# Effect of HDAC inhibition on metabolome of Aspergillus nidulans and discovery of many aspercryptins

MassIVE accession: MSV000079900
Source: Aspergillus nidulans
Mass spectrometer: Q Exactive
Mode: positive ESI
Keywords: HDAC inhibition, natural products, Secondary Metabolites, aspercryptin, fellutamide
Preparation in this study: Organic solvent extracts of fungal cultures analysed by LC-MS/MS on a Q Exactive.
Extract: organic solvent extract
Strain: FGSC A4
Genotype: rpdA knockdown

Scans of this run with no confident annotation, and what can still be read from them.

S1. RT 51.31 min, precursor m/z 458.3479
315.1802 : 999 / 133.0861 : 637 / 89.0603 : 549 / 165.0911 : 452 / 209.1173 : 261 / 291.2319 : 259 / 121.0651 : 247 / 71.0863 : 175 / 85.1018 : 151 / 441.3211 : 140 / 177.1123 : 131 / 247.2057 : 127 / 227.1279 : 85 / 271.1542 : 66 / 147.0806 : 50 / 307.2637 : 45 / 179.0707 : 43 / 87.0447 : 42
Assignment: [M+NH4]+ of C25H44O6; a weak lead is CCCCCCCCCc1ccc(OCCOCCOCCOCCOCCO)cc1 or something close to it.
Assigned peaks: m/z 71.0863 C5H11+; m/z 85.1018 C6H13+; m/z 87.0447 C4H7O2+; m/z 121.0651 C8H9O+; m/z 147.0806 C10H11O+; m/z 165.0911 C10H13O2+; m/z 179.0707 C10H11O3+; m/z 209.1173 C12H17O3+; m/z 227.1279 C12H19O4+; m/z 247.2057 C17H27O+; m/z 271.1542 C14H23O5+; m/z 307.2637 C20H35O2+; m/z 315.1802 C16H27O6+; m/z 441.3211 C25H45O6+
Ranked candidates for C25H44O6 [M+NH4]+: 28% CCCCCCC(C)(C)c1ccc(OCCOCCOCCOCCOCCO)cc1; 14% CCCCCCCCCc1ccc(OCCOCCOCCOCCOCCO)cc1; 58% none of these

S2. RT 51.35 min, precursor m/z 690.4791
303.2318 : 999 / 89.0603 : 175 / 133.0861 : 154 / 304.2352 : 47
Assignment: Ranked ion formulas (unconfirmed): C36H68NO11+ 0.72. Under C36H68NO11+: assigned ions: 303.2318 C20H31O2+, 133.0861 C6H13O3+, 89.0603 C4H9O2+. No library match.

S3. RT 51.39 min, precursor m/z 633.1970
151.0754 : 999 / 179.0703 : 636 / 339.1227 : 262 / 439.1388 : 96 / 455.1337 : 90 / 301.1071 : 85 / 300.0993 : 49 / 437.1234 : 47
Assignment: Ion formula probably C34H33O12+.
Assigned peaks: m/z 151.0754 C9H11O2+; m/z 179.0703 C10H11O3+; m/z 301.1071 C17H17O5+; m/z 339.1227 C20H19O5+; m/z 437.1234 C24H21O8+; m/z 439.1388 C24H23O8+; m/z 455.1337 C24H23O9+

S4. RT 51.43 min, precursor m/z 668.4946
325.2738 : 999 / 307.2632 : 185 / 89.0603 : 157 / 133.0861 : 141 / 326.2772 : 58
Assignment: Ion C34H70NO11+, likely [M+NH4]+ of C34H66O11; structure open.
Assigned peaks: m/z 89.0603 C4H9O2+; m/z 133.0861 C6H13O3+; m/z 307.2632 C20H35O2+; m/z 325.2738 C20H37O3+

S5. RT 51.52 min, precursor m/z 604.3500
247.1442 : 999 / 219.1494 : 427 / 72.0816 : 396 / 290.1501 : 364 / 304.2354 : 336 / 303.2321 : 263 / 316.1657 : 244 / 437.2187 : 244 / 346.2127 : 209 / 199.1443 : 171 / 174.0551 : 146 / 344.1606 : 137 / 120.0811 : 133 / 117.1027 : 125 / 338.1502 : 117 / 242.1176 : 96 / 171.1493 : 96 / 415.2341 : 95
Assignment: [M+H]+ of C34H45N5O5; a weak lead is Nidulanin A, C=CC(C)(C)Nc1ccccc1C(=O)CC1NC(=O)C(C(C)C)NC(=O)C(C(C)C)NC(=O)C(Cc2ccccc2)NC1=O or something close to it. Likely class: Carboxylic acids and derivatives.
Assigned peaks: m/z 72.0816 C4H10N+; m/z 117.1027 C5H13N2O+; m/z 120.0811 C8H10N+; m/z 171.1493 C9H19N2O+; m/z 174.0551 C10H8NO2+; m/z 199.1443 C10H19N2O2+; m/z 219.1494 C13H19N2O+; m/z 242.1176 C15H16NO2+; m/z 247.1442 C14H19N2O2+; m/z 290.1501 C15H20N3O3+; m/z 303.2321 C20H31O2+; m/z 304.2354 C13H30N5O3+; m/z 316.1657 C17H22N3O3+; m/z 338.1502 C19H20N3O3+; m/z 344.1606 C18H22N3O4+; m/z 346.2127 C19H28N3O3+; m/z 415.2341 C22H31N4O4+; m/z 437.2187 C24H29N4O4+
Ranked candidates for C34H45N5O5 [M+H]+: 39% Nidulanin A, C=CC(C)(C)Nc1ccccc1C(=O)CC1NC(=O)C(C(C)C)NC(=O)C(C(C)C)NC(=O)C(Cc2ccccc2)NC1=O; 16% C=CC(C)(C)Nc1ccccc1C(=O)CC1NC(=O)C(Cc2ccccc2)NC(=O)C(C(C)C)NC(=O)C(C(C)C)NC1=O; 45% none of these

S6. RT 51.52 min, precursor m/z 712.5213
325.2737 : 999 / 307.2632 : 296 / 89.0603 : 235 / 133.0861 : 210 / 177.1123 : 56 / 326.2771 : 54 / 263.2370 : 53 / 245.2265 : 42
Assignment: Ion C36H74NO12+, likely [M+NH4]+ of C36H70O12; structure open.
Assigned peaks: m/z 89.0603 C4H9O2+; m/z 133.0861 C6H13O3+; m/z 177.1123 C8H17O4+; m/z 245.2265 C18H29+; m/z 263.2370 C18H31O+; m/z 307.2632 C20H35O2+; m/z 325.2737 C20H37O3+

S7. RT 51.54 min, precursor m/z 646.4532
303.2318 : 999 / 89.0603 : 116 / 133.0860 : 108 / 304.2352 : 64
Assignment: Ion C34H64NO10+, likely [M+NH4]+ of C34H60O10; structure open.
Assigned peaks: m/z 303.2318 C20H31O2+
Ranked candidates for C34H60O10 [M+NH4]+: 18% CCC=CCC=CCC=CCC=CCCCCC(=O)OCCOCCOCCOCCOCCOCCOCCOCCO (in silico); 82% none of these

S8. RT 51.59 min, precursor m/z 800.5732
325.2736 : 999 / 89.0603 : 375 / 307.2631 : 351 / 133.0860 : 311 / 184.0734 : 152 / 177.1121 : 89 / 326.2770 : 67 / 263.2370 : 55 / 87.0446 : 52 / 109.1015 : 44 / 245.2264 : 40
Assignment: Ion formula probably C40H82NO14+.
Assigned peaks: m/z 87.0446 C4H7O2+; m/z 89.0603 C4H9O2+; m/z 109.1015 C8H13+; m/z 133.0860 C6H13O3+; m/z 177.1121 C8H17O4+; m/z 184.0734 C9H12O4+•; m/z 245.2264 C18H29+; m/z 263.2370 C18H31O+; m/z 307.2631 C20H35O2+; m/z 325.2736 C20H37O3+

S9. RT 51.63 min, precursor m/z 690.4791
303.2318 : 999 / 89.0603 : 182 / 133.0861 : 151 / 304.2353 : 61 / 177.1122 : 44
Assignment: Ion formula probably C34H69NNaO11+. Another ion of the same compound would help confirm this.
Assigned peaks: m/z 89.0603 C4H9O2+; m/z 133.0861 C6H13O3+; m/z 177.1122 C8H17O4+

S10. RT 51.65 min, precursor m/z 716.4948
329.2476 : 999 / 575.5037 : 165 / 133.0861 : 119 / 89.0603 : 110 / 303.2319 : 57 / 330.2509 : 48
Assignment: Ion formula probably C38H70NO11+.
Assigned peaks: m/z 303.2319 C20H31O2+; m/z 329.2476 C22H33O2+; m/z 575.5037 C37H67O4+

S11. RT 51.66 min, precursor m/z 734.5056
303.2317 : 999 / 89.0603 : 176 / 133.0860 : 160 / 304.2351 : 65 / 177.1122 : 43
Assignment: Ion formula probably C36H73NNaO12+. Another ion of the same compound would help confirm this.
Assigned peaks: m/z 89.0603 C4H9O2+; m/z 133.0860 C6H13O3+; m/z 177.1122 C8H17O4+

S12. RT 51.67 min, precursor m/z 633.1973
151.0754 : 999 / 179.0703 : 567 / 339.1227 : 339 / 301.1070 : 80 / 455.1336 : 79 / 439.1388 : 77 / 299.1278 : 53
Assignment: Ion formula probably C34H33O12+.
Assigned peaks: m/z 151.0754 C9H11O2+; m/z 179.0703 C10H11O3+; m/z 299.1278 C18H19O4+; m/z 301.1070 C17H17O5+; m/z 339.1227 C20H19O5+; m/z 439.1388 C24H23O8+; m/z 455.1336 C24H23O9+

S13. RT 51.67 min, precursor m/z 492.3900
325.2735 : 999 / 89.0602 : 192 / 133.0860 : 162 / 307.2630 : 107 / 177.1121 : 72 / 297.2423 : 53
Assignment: Ion C26H54NO7+, likely [M+NH4]+ of C26H50O7; structure open. Much of the strong signal is not assigned to this ion.

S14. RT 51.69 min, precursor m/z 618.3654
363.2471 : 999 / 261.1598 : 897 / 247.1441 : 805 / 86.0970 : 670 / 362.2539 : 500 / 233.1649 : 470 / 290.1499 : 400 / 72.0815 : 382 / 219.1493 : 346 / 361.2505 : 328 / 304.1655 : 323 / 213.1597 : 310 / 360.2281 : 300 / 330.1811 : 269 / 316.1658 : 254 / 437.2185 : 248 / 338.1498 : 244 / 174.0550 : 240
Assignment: Ion C35H48N5O5+, likely [M+H]+ of C35H47N5O5; structure open. Likely class: Carboxylic acids and derivatives.
Assigned peaks: m/z 72.0815 C4H10N+; m/z 86.0970 C5H12N+; m/z 174.0550 C10H8NO2+; m/z 213.1597 C11H21N2O2+; m/z 219.1493 C13H19N2O+; m/z 233.1649 C14H21N2O+; m/z 247.1441 C14H19N2O2+; m/z 261.1598 C15H21N2O2+; m/z 290.1499 C15H20N3O3+; m/z 304.1655 C16H22N3O3+; m/z 316.1658 C17H22N3O3+; m/z 330.1811 C18H24N3O3+; m/z 338.1498 C19H20N3O3+; m/z 360.2281 C20H30N3O3+; m/z 361.2505 C21H33N2O3+; m/z 437.2185 C24H29N4O4+

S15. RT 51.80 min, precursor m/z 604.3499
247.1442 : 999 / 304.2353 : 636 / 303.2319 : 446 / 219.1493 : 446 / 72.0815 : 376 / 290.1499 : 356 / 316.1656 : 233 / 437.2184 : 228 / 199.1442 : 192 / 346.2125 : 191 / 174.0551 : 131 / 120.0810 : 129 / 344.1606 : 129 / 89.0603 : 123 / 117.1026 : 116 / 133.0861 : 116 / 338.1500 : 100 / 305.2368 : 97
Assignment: [M+H]+ of C34H45N5O5; a weak lead is Nidulanin A, C=CC(C)(C)Nc1ccccc1C(=O)CC1NC(=O)C(C(C)C)NC(=O)C(C(C)C)NC(=O)C(Cc2ccccc2)NC1=O or something close to it.
Assigned peaks: m/z 72.0815 C4H10N+; m/z 117.1026 C5H13N2O+; m/z 120.0810 C8H10N+; m/z 174.0551 C10H8NO2+; m/z 199.1442 C10H19N2O2+; m/z 219.1493 C13H19N2O+; m/z 247.1442 C14H19N2O2+; m/z 290.1499 C15H20N3O3+; m/z 303.2319 C20H31O2+; m/z 304.2353 C13H30N5O3+; m/z 316.1656 C17H22N3O3+; m/z 338.1500 C19H20N3O3+; m/z 344.1606 C18H22N3O4+; m/z 346.2125 C19H28N3O3+; m/z 437.2184 C24H29N4O4+
Ranked candidates for C34H45N5O5 [M+H]+: 39% Nidulanin A, C=CC(C)(C)Nc1ccccc1C(=O)CC1NC(=O)C(C(C)C)NC(=O)C(C(C)C)NC(=O)C(Cc2ccccc2)NC1=O; 16% C=CC(C)(C)Nc1ccccc1C(=O)CC1NC(=O)C(Cc2ccccc2)NC(=O)C(C(C)C)NC(=O)C(C(C)C)NC1=O; 45% none of these

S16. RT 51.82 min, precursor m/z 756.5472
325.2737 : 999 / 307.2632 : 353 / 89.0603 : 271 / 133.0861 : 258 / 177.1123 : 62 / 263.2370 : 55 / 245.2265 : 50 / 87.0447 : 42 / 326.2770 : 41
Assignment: Small ions: 89.0603 C4H9O2+. Ranked ion formulas (unconfirmed): C38H78NO13+ 0.44. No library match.

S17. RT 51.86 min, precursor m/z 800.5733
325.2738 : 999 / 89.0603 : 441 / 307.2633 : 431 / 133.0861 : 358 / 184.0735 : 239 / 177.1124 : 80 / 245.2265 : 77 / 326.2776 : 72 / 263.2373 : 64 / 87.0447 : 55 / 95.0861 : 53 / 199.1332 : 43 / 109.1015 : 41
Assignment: Ion formula probably C40H82NO14+.
Assigned peaks: m/z 87.0447 C4H7O2+; m/z 89.0603 C4H9O2+; m/z 95.0861 C7H11+; m/z 109.1015 C8H13+; m/z 133.0861 C6H13O3+; m/z 177.1124 C8H17O4+; m/z 184.0735 C9H12O4+•; m/z 199.1332 C11H19O3+; m/z 245.2265 C18H29+; m/z 263.2373 C18H31O+; m/z 307.2633 C20H35O2+; m/z 325.2738 C20H37O3+

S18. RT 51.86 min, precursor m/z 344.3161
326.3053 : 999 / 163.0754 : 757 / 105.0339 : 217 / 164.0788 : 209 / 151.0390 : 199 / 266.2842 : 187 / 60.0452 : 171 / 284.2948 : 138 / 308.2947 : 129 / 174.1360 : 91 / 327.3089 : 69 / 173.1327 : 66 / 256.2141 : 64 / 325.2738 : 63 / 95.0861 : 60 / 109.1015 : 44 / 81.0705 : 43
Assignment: A weak lead: Cer 20:0;O2, C20H41NO3, [M+H]+.
Assigned peaks: m/z 60.0452 C2H6NO+; m/z 81.0705 C6H9+; m/z 95.0861 C7H11+; m/z 109.1015 C8H13+; m/z 173.1327 C13H17+; m/z 266.2842 C18H36N+; m/z 284.2948 C18H38NO+; m/z 308.2947 C20H38NO+; m/z 326.3053 C20H40NO2+

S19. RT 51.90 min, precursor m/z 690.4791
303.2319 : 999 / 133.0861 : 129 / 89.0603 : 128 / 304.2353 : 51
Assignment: Ion formula probably C34H69NNaO11+. Another ion of the same compound would help confirm this.
Assigned peaks: m/z 89.0603 C4H9O2+; m/z 133.0861 C6H13O3+; m/z 303.2319 C20H31O2+

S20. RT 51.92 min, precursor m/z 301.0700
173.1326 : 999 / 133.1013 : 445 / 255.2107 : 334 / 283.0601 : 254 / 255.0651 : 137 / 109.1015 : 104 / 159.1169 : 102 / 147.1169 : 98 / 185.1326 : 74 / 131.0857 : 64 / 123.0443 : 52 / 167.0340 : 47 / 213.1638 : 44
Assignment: Ion formula probably C16H13O6+. Much of the strong signal is not assigned to this ion.

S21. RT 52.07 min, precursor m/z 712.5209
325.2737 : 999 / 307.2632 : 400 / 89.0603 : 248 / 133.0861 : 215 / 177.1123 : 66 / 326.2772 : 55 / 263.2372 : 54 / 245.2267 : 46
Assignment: Ion C36H74NO12+, likely [M+NH4]+ of C36H70O12; structure open.
Assigned peaks: m/z 89.0603 C4H9O2+; m/z 133.0861 C6H13O3+; m/z 177.1123 C8H17O4+; m/z 245.2267 C18H29+; m/z 263.2372 C18H31O+; m/z 307.2632 C20H35O2+; m/z 325.2737 C20H37O3+

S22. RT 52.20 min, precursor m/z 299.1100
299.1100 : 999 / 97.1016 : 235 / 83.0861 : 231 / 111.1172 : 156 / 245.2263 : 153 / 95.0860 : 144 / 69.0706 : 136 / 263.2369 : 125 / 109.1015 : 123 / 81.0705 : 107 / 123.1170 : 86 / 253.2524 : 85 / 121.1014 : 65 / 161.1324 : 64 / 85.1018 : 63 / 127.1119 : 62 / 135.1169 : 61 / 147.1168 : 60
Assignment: Tentatively Triethyl citrate, CCOC(=O)CC(O)(CC(=O)OCC)C(=O)OCC (C12H20O7, [M+Na]+).
Assigned peaks: m/z 69.0706 C5H9+; m/z 81.0705 C6H9+; m/z 83.0861 C6H11+; m/z 85.1018 C6H13+; m/z 95.0860 C7H11+; m/z 97.1016 C7H13+; m/z 109.1015 C8H13+; m/z 111.1172 C8H15+; m/z 121.1014 C9H13+; m/z 123.1170 C9H15+; m/z 127.1119 C8H15O+; m/z 135.1169 C10H15+; m/z 147.1168 C11H15+; m/z 299.1100 C12H20NaO7+ precursor
Ranked candidates for C12H20O7 [M+Na]+: 65% Triethyl citrate, CCOC(=O)CC(O)(CC(=O)OCC)C(=O)OCC; 35% none of these

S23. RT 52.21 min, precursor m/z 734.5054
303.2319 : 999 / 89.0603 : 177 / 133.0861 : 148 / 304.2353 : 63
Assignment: Ion formula probably C36H73NNaO12+. Another ion of the same compound would help confirm this.
Assigned peaks: m/z 89.0603 C4H9O2+; m/z 133.0861 C6H13O3+; m/z 303.2319 C20H31O2+

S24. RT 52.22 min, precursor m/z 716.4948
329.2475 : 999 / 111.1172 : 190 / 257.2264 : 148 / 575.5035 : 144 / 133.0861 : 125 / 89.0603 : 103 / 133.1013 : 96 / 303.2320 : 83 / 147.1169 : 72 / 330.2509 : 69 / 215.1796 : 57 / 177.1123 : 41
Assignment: Ion formula probably C38H70NO11+.
Assigned peaks: m/z 111.1172 C8H15+; m/z 133.1013 C10H13+; m/z 147.1169 C11H15+; m/z 215.1796 C16H23+; m/z 257.2264 C19H29+; m/z 303.2320 C20H31O2+; m/z 329.2475 C22H33O2+; m/z 575.5035 C37H67O4+

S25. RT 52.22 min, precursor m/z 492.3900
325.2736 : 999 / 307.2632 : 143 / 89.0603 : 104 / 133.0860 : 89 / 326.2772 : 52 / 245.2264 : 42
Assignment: Ion C26H54NO7+, likely [M+NH4]+ of C26H50O7; structure open. Much of the strong signal is not assigned to this ion.
